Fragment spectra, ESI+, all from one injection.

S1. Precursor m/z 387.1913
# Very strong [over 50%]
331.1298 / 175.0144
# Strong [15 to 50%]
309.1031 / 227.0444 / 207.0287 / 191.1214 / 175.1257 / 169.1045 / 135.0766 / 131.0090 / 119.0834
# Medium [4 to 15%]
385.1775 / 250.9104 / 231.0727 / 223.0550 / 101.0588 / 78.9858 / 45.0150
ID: Ion formula probably C21H27N2O5+. This scan alone may not settle the call. RT 7.2 min.

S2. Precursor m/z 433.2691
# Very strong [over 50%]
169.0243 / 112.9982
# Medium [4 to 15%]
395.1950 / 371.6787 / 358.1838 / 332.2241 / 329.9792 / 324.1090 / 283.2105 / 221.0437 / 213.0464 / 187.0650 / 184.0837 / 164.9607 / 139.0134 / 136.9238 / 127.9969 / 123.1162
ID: Ion formula probably C22H42O6P+. This scan alone may not settle the call. (p = 0.71). RT 7.0 min.
Ranked candidates for C22H41O6P [M+H]+: CCCCCCCCC=CCCCCCCCC(=O)OCC1COP(=O)(OC)O1: 0.15; not listed: 0.85
Fragment ions: m/z 169.0243 C4H10O5P+; m/z 123.1162 C9H15+; m/z 112.9982 CH6O4P+

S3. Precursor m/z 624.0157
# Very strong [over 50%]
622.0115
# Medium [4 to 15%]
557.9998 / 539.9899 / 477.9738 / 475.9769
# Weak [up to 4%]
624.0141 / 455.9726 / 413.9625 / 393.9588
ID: Likely inorganic or metal-containing ion. (p = 0.80). RT 9.8 min.

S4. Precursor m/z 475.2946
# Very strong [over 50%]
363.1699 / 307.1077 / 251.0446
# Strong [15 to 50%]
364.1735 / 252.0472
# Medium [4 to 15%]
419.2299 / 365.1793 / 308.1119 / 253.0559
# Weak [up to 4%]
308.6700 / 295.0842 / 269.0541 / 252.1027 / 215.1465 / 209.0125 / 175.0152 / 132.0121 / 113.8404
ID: Likely formula C28H43O4P ([M+H]+, ion C28H44O4P+). Likely class: Organic phosphoric acids and derivatives. (p = 0.88). RT 8.2 min.
Ranked candidates for C28H43O4P [M+H]+: bis(2,4-ditert-butylphenyl) hydrogen phosphate, CC(C)(C)c1ccc(OP(=O)(O)Oc2ccc(C(C)(C)C)cc2C(C)(C)C)c(C(C)(C)C)c1: 0.30; bis(2,6-ditert-butylphenyl) hydrogen phosphate, CC(C)(C)c1cccc(C(C)(C)C)c1OP(=O)(O)Oc1c(C(C)(C)C)cccc1C(C)(C)C: 0.07; CC(C)(C)CC(C)(C)c1ccc(OP(=O)(O)Oc2ccc(C(C)(C)CC(C)(C)C)cc2)cc1: 0.04; bis(3,5-ditert-butylphenyl) hydrogen phosphate, CC(C)(C)c1cc(OP(=O)(O)Oc2cc(C(C)(C)C)cc(C(C)(C)C)c2)cc(C(C)(C)C)c1: 0.03; not listed: 0.56
Fragment ions: m/z 419.2299 C24H36O4P+ loss of C4H8; m/z 363.1699 C20H28O4P+; m/z 307.1077 C16H20O4P+; m/z 251.0446 C12H12O4P+

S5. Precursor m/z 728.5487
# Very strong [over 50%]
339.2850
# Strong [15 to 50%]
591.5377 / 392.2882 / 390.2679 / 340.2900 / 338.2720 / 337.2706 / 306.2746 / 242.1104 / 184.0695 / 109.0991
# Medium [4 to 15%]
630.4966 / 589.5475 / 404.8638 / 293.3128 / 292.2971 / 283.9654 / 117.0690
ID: Low-mass fragments fit 117.0690 C9H9+. No formula scored well. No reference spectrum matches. RT 10.6 min.

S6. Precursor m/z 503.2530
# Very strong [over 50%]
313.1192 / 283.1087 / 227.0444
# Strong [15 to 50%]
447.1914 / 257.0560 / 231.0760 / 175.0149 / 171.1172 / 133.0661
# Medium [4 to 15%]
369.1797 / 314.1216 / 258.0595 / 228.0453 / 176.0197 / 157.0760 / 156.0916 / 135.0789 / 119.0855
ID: Ion formula probably C28H40O6P+. (p = 0.52). RT 8.7 min.
Fragment ions: m/z 447.1914 C24H32O6P+ loss of C4H8; m/z 369.1797 C19H30O5P+; m/z 313.1192 C15H22O5P+; m/z 283.1087 C14H20O4P+; m/z 257.0560 C11H14O5P+; m/z 231.0760 C10H16O4P+; m/z 227.0444 C10H12O4P+; m/z 175.0149 C6H8O4P+; m/z 135.0789 C9H11O+; m/z 119.0855 C9H11+

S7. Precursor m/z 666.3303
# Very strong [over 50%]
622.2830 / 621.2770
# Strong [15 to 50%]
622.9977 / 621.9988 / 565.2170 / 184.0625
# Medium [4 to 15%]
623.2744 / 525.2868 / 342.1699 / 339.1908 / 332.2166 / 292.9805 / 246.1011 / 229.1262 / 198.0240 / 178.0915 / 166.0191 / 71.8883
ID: Ion formula probably C36H41FN9O3+. This scan alone may not settle the call. RT 9.5 min.

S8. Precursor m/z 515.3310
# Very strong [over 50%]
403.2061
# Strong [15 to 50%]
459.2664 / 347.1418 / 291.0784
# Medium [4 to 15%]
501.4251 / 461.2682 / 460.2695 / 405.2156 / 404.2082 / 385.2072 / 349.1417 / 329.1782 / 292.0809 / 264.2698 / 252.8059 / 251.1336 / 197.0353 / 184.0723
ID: Ion formula probably C29H48NaO6+. This scan alone may not settle the call. (p = 0.78). RT 11.1 min.
Fragment ions: m/z 459.2664 C25H40NaO6+ loss of C4H8; m/z 403.2061 C21H32NaO6+

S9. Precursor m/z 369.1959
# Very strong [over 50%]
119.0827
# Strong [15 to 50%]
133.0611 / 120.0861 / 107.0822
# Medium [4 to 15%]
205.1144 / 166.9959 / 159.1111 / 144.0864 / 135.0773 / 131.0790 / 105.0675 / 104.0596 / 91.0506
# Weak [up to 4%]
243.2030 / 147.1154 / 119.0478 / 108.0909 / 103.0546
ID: Ion formula probably C22H26FN2O2+. This scan alone may not settle the call. RT 7.3 min.

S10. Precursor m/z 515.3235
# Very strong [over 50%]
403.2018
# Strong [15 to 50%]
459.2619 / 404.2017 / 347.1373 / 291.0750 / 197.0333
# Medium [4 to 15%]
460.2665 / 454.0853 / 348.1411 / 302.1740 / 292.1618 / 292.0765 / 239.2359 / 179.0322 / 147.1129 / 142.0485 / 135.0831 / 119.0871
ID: Likely formula C31H47O4P ([M+H]+, ion C31H48O4P+). This scan alone may not settle the call. (p = 0.76). RT 11.1 min.
Ranked candidates for C31H47O4P [M+H]+: CC(=O)CP(=O)(Oc1ccc(C(C)(C)C)cc1C(C)(C)C)Oc1ccc(C(C)(C)C)cc1C(C)(C)C (in silico): 0.05; CC(C)(C)c1cc2c(c(C(C)(C)C)c1)OP(=O)(O)Oc1c(cc(C(C)(C)C)cc1C(C)(C)C)CCC2: 0.05; not listed: 0.90
Fragment ions: m/z 459.2619 C27H40O4P+ loss of C4H8; m/z 403.2018 C23H32O4P+; m/z 347.1373 C19H24O4P+; m/z 291.0750 C15H16O4P+; m/z 239.2359 C16H31O+

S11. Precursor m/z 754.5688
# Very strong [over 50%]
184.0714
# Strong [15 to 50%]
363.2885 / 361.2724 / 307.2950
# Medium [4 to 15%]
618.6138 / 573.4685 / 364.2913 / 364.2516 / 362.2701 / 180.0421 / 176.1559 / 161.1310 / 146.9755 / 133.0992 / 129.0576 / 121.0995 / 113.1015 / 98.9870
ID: Ion formula probably C43H81NO7P+. RT 11.0 min.
Fragment ions: m/z 618.6138 C41H80NO2+; m/z 363.2885 C23H39O3+; m/z 361.2724 C23H37O3+; m/z 184.0714 C5H15NO4P+; m/z 161.1310 C12H17+; m/z 133.0992 C10H13+; m/z 121.0995 C9H13+

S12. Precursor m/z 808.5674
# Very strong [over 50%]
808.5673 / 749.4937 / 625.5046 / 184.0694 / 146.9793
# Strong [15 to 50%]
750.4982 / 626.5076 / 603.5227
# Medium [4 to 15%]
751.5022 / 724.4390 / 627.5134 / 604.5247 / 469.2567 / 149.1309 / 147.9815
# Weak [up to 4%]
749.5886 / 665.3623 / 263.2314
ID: Ion formula probably C42H83NO11P+. This scan alone may not settle the call. (p = 0.73). RT 10.2 min.
Ranked candidates for C42H82NO11P [M+H]+: CCCCCCCCCCCCCCCC(=O)OCC(COP(=O)([O-])OCC[N+](C)(C)C)OC(=O)CCCCCCCC1OOC(CCCCCCCC)O1: 0.28; not listed: 0.72
Fragment ions: m/z 808.5673 C42H83NO11P+ precursor; m/z 749.4937 C39H74O11P+ loss of C3H9N; m/z 604.5247 C38H70NO4+; m/z 469.2567 C21H42O9P+; m/z 149.1309 C11H17+; m/z 146.9793 C3HNO6+•

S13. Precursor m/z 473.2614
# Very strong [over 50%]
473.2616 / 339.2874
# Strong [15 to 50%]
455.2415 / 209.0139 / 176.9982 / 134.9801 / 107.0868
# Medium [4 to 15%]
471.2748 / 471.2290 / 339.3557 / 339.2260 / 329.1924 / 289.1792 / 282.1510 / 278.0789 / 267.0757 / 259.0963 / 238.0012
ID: The ion is C22H43NaO7P+. This scan alone may not settle the call. RT 7.0 min.

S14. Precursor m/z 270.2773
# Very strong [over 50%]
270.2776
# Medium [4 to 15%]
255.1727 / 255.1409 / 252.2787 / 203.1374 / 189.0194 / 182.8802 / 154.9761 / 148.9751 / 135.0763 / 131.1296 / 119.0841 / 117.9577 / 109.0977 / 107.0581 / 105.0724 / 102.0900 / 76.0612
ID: Ion formula probably C17H36NO+. This scan alone may not settle the call. RT 8.4 min.

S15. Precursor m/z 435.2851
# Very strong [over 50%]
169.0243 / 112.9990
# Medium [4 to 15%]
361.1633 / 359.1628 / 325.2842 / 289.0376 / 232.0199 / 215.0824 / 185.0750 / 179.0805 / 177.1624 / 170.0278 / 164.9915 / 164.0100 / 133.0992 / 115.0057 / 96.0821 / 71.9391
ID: Ion formula probably C22H44O6P+. This scan alone may not settle the call. (p = 0.69). RT 7.7 min.
Fragment ions: m/z 215.0824 C10H16O3P+; m/z 177.1624 C13H21+; m/z 169.0243 C4H10O5P+; m/z 112.9990 CH6O4P+

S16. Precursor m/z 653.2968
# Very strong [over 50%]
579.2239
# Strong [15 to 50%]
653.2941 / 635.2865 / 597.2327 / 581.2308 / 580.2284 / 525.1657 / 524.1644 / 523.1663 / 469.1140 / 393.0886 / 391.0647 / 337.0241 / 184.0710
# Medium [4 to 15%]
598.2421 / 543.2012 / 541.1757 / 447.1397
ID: Mass differences fit H2O to 635.2865, C4H8 to 597.2327. No formula scored well. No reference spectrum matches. RT 7.9 min.

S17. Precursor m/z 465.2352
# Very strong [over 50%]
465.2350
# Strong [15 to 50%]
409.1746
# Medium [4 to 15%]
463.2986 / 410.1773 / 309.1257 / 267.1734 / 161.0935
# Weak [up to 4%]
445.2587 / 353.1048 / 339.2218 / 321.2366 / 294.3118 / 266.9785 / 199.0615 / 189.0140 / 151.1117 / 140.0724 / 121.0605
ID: Ion formula probably C25H34N2NaO5+. This ion alone may not settle the call. RT 7.2 min.

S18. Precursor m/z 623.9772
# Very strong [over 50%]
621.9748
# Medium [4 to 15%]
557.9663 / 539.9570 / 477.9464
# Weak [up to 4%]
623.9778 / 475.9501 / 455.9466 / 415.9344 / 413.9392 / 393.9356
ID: Likely inorganic or metal-containing ion. (p = 0.80). RT 9.6 min.

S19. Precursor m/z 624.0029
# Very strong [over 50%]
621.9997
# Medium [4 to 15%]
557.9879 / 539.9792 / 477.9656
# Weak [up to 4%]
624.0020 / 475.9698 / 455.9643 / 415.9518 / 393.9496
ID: Likely inorganic or metal-containing ion. (p = 0.80). RT 10.4 min.

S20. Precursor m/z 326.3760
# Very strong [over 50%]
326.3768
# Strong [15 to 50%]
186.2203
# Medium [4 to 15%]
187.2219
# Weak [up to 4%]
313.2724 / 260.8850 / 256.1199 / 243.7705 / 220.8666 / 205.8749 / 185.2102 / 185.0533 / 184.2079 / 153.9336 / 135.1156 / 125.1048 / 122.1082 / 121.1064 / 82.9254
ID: Tentatively Didecyl-dimethylammonium, CCCCCCCCCC[N+](C)(C)CCCCCCCCCC or a related isomer (C22H48N, [M]+). Likely class: Organonitrogen compounds. (p = 0.58). RT 7.8 min.
Ranked candidates for C22H48N [M]+: Didecyl-dimethylammonium, CCCCCCCCCC[N+](C)(C)CCCCCCCCCC: 0.58; not listed: 0.42
Fragment ions: m/z 326.3768 C22H48N+ precursor; m/z 186.2203 C12H28N+

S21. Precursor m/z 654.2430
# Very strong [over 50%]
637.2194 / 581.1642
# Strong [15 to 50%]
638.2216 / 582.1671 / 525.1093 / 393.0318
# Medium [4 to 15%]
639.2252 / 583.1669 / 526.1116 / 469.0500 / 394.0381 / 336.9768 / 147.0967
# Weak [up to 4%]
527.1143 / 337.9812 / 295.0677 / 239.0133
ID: Ranked ion formulas (unconfirmed): C33H40N3O9S+ (score 0.10, explains 89%). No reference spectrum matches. RT 9.7 min.

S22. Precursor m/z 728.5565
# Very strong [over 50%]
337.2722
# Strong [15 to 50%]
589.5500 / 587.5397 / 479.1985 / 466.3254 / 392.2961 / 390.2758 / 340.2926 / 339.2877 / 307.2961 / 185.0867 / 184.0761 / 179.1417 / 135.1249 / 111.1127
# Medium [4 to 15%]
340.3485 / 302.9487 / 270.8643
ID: Ion formula probably C41H79NO7P+. RT 8.8 min.

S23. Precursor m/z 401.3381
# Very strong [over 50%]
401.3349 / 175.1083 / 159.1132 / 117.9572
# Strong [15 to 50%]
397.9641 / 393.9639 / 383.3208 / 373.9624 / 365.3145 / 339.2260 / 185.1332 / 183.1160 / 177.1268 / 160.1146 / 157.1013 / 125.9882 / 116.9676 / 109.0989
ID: Mass differences fit 2 H2O to 365.3145. Low-mass fragments fit 157.1013 C12H13+. No formula scored well. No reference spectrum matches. RT 9.6 min.

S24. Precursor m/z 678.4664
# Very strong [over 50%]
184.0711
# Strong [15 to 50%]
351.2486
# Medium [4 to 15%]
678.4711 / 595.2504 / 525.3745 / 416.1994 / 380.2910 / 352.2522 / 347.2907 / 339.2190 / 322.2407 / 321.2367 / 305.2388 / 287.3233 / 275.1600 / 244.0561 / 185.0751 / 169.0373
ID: Ion formula probably C35H69NO9P+. Likely class: Glycerophospholipids. (p = 0.52). RT 8.4 min.
Fragment ions: m/z 678.4711 C35H69NO9P+ precursor; m/z 416.1994 C16H35NO9P+; m/z 380.2910 C19H43NO4P+; m/z 351.2486 C21H35O4+; m/z 347.2907 C23H39O2+; m/z 244.0561 C6H15NO7P+; m/z 184.0711 C5H15NO4P+

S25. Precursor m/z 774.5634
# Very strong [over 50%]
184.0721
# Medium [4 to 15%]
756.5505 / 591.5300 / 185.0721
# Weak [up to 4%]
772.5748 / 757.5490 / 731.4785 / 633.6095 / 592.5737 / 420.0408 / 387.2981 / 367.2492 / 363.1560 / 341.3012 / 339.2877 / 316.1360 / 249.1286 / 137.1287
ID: Probably PC 34:2;O, C42H80NO9P, as [M+H]+. This scan alone may not settle the call. (p = 0.70). RT 10.0 min.
Fragment ions: m/z 756.5505 C42H79NO8P+ loss of H2O; m/z 591.5300 C38H71O4+; m/z 184.0721 C5H15NO4P+

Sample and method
Source: Homo sapiens
Instrument: maXis
Preparation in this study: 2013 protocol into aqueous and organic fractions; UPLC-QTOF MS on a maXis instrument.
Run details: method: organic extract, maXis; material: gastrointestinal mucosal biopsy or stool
Study: Human dataset
Keywords: Human, Gastrointestinal tract
